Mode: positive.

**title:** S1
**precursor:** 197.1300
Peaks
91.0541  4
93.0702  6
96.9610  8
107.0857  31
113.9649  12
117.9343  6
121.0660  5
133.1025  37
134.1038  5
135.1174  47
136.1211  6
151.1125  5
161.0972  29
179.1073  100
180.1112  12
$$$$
Tentative composition C10H17N2O2+. It comes off at 3.3 min.

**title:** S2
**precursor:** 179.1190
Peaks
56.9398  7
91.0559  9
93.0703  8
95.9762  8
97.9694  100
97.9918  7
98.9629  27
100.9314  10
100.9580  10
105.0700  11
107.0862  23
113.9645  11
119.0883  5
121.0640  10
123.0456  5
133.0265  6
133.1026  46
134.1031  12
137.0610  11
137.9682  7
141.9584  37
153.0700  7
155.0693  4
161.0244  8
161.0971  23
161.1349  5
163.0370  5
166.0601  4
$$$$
Tentative composition C10H15N2O+. It comes off at 3.3 min.

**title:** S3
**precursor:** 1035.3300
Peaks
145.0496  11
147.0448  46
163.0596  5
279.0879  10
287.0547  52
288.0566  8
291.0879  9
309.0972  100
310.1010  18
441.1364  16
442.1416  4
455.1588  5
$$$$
Tentative composition C48H59O25+. It comes off at 3.7 min.
Fragment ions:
  309.0972: C15H17O7+
  291.0879: C15H15O6+
  287.0547: C15H11O6+
  279.0879: C14H15O6+
  163.0596: C6H11O5+
  147.0448: C9H7O2+
  145.0496: C6H9O4+

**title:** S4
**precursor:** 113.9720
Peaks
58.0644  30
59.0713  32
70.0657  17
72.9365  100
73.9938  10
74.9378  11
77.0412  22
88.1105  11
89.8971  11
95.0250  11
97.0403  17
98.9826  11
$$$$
Likely inorganic or metal-containing ion. This scan alone may not settle the call. It comes off at 4.2 min.

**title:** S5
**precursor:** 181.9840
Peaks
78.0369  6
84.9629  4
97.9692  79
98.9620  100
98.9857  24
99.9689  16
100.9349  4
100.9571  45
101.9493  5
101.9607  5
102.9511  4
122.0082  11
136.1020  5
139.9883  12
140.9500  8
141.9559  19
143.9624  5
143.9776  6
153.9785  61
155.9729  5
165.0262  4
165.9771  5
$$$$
Likely inorganic or metal-containing ion. It comes off at 5.0 min.

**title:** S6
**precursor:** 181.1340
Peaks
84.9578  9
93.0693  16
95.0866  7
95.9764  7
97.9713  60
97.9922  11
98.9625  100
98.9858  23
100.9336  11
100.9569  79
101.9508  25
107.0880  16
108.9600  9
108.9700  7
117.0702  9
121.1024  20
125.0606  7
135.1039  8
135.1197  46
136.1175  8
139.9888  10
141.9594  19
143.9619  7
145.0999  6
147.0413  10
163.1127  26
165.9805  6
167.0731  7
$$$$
Tentative composition C10H17N2O+. This ion alone may not settle the call. Some main peaks are unassigned, so the spectrum may be mixed. It comes off at 5.2 min.

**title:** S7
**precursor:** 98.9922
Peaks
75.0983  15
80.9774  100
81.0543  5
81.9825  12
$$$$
Likely inorganic or metal-containing ion. It comes off at 5.6 min.

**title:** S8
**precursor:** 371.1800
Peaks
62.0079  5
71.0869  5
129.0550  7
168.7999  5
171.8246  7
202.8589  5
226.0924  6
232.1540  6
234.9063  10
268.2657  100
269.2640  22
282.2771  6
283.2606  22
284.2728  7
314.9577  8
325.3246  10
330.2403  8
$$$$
Likely siloxane background ion. This scan alone may not settle the call. It comes off at 8.9 min.

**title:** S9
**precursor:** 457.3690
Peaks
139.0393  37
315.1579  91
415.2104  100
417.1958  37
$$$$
Tentative composition C30H49O3+. This scan alone may not settle the call. It comes off at 9.8 min.

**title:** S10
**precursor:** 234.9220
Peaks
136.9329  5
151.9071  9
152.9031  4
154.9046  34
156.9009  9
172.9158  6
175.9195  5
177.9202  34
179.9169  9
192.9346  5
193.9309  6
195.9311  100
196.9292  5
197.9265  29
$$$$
Likely inorganic or metal-containing ion. It comes off at 11.6 min.

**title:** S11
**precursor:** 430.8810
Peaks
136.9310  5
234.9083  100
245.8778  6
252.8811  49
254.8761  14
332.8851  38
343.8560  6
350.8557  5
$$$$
Likely inorganic or metal-containing ion. It comes off at 11.7 min.

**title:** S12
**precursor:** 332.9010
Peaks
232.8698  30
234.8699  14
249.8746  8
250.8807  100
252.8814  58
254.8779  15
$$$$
Likely inorganic or metal-containing ion. It comes off at 11.7 min.

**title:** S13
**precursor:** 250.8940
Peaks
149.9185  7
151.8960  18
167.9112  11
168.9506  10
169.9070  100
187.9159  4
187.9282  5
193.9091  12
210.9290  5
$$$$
Likely inorganic or metal-containing ion. It comes off at 11.8 min.

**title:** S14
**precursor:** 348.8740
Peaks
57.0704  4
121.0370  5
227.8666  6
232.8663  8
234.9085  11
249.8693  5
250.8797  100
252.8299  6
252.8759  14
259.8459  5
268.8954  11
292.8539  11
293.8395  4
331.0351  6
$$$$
Likely inorganic or metal-containing ion. It comes off at 11.8 min.

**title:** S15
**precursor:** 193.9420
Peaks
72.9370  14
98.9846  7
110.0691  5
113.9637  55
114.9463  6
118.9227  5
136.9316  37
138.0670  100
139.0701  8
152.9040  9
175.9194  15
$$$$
Likely inorganic or metal-containing ion. It comes off at 12.0 min.

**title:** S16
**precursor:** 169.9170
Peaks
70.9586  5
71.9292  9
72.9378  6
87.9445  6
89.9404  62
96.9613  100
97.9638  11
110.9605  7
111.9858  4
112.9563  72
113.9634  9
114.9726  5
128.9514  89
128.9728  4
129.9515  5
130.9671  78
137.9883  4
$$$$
Likely inorganic or metal-containing ion. It comes off at 12.0 min.

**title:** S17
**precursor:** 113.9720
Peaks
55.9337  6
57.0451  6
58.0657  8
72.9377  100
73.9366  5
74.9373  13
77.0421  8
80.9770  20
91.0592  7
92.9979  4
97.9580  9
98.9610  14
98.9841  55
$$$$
Likely inorganic or metal-containing ion. It comes off at 12.5 min.

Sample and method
Source: Camellia sinensis
This injection: material: green tea
Title: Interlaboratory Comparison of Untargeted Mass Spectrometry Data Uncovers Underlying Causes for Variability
